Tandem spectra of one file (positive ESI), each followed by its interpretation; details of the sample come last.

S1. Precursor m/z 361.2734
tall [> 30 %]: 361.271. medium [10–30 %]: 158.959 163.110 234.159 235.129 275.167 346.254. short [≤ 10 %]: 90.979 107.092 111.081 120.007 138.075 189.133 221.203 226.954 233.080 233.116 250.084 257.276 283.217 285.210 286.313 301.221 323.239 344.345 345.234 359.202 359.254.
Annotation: Tentative composition C21H38NaO3+. Another ion of the same compound would help confirm this. Observed at 503 s.

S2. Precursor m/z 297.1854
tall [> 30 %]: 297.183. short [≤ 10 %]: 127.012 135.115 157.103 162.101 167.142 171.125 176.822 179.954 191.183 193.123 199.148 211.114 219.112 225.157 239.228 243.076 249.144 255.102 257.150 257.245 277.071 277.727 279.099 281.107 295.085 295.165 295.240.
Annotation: Tentative composition C18H26NaO2+. Another ion of the same compound would help confirm this. Observed at 374 s.

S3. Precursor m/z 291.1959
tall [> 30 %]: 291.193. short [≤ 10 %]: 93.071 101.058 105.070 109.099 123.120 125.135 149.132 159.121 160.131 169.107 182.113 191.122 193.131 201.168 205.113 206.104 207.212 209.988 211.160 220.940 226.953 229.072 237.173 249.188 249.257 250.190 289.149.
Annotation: Tentative composition C18H27O3+. Observed at 430 s.

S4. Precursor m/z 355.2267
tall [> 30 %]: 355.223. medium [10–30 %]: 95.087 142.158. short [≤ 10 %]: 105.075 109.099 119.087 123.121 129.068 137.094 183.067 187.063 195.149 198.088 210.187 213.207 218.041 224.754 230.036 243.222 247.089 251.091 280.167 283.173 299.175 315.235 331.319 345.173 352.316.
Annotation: Tentative composition C23H31O3+. Observed at 461 s.

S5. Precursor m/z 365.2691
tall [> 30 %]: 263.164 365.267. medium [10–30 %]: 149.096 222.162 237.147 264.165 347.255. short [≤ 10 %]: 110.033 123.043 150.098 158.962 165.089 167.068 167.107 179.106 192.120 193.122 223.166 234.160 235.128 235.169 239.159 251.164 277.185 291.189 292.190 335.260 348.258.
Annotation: Tentative composition C20H38NaO4+. (p = 0.67). Observed at 514 s.
Peaks: 149.096: C10H13O+; 165.089: C8H14NaO2+; 167.107: C10H15O2+; 179.106: C11H15O2+; 193.122: C12H17O2+; 235.128: C12H20NaO3+; 235.169: C13H24NaO2+; 237.147: C12H22NaO3+; 239.159: C12H24NaO3+; 251.164: C13H24NaO3+; 263.164: C14H24NaO3+; 347.255: C20H36NaO3+ loss of H2O; 365.267: precursor

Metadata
Organism or sample type: Cyanobacteria
Instrument: maXis
Preparation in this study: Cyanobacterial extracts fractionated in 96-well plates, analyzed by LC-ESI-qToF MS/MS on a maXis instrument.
This injection: method: LC-ESI-qToF MS/MS, maXis
Dataset: Cyanobacteria
